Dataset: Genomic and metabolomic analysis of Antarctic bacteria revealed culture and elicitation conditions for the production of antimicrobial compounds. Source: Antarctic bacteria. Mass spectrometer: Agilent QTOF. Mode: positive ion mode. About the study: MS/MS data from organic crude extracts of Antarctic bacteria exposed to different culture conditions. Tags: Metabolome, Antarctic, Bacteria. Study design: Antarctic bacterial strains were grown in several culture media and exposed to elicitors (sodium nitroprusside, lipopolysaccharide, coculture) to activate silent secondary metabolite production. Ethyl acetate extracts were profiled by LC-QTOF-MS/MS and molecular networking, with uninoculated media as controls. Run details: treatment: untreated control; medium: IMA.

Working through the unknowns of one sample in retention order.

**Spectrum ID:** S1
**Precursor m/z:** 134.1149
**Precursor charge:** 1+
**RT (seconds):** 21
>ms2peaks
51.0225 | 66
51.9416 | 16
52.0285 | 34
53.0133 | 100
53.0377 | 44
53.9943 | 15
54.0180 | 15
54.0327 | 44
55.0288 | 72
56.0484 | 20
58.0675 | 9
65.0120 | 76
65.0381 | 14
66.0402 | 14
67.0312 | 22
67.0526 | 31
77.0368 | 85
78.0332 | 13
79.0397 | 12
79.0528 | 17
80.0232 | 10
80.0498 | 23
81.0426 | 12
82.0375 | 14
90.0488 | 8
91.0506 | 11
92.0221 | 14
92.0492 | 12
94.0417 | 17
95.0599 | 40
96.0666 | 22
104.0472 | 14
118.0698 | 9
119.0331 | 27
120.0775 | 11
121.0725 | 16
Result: Unknown.

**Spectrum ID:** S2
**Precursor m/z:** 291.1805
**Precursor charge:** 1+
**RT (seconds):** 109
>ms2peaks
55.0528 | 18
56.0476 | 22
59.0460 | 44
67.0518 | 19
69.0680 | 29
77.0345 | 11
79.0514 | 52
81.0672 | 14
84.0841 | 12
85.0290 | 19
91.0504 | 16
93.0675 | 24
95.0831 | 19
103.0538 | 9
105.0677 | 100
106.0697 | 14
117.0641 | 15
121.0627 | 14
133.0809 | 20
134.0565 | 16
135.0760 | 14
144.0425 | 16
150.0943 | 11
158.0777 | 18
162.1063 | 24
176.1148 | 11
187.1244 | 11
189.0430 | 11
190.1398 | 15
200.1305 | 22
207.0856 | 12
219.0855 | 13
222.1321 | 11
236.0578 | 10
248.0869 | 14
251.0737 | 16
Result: By mass alone: 117.0641 C4H9N2O2+, 85.0290 C4H5O2+, 69.0680 C5H9+, 55.0528 C4H7+.

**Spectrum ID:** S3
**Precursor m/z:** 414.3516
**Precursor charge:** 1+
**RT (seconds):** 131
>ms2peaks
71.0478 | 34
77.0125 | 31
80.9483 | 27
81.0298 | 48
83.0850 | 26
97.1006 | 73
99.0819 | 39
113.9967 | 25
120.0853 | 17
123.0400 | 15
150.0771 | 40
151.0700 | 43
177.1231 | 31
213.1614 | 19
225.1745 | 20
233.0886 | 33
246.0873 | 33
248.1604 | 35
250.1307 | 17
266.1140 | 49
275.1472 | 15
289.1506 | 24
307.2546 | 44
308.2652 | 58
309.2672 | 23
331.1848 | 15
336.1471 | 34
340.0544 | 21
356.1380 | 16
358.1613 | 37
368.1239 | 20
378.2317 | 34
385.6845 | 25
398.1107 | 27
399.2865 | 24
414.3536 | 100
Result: By mass alone: 97.1006 C7H13+, 83.0850 C6H11+.

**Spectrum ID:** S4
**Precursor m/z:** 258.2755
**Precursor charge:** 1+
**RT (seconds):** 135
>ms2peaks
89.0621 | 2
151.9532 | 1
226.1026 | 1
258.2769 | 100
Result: Ion formula probably C16H36NO+. This scan alone may not settle the call.

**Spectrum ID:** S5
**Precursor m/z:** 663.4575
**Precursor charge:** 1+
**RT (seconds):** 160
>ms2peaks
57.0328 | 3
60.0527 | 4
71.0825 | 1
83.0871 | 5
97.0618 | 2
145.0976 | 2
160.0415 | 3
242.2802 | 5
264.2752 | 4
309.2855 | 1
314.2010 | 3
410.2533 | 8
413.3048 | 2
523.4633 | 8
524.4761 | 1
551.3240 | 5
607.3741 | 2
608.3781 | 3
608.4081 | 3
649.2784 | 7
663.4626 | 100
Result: Ion formula probably C33H68NaO11+. Another ion of the same compound would help confirm this.

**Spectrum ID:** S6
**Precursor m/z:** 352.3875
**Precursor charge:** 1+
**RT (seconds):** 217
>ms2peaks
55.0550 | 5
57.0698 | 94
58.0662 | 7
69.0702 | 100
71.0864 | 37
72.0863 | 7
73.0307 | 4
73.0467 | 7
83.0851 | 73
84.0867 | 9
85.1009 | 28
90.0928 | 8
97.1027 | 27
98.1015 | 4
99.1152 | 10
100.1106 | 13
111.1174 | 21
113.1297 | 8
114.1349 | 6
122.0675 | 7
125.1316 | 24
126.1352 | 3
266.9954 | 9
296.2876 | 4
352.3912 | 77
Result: By mass alone: 125.1316 C9H17+, 111.1174 C8H15+, 100.1106 C6H14N+, 99.1152 C7H15+, 85.1009 C6H13+, 83.0851 C6H11+, 71.0864 C5H11+, 69.0702 C5H9+, 58.0662 C3H8N+, 57.0698 C4H9+.

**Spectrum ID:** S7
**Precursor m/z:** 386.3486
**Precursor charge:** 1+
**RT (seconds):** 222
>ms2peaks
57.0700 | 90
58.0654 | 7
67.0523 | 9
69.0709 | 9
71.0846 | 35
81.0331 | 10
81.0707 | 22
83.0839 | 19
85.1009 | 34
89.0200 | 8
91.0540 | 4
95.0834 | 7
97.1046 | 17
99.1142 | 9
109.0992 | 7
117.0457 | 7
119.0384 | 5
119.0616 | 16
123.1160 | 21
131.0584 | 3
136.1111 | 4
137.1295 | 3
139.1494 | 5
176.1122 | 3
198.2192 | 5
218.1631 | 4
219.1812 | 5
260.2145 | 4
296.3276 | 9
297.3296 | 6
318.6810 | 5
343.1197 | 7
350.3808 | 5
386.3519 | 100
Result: By mass alone: 85.1009 C6H13+, 83.0839 C6H11+, 81.0707 C6H9+, 71.0846 C5H11+, 69.0709 C5H9+, 58.0654 C3H8N+, 57.0700 C4H9+.
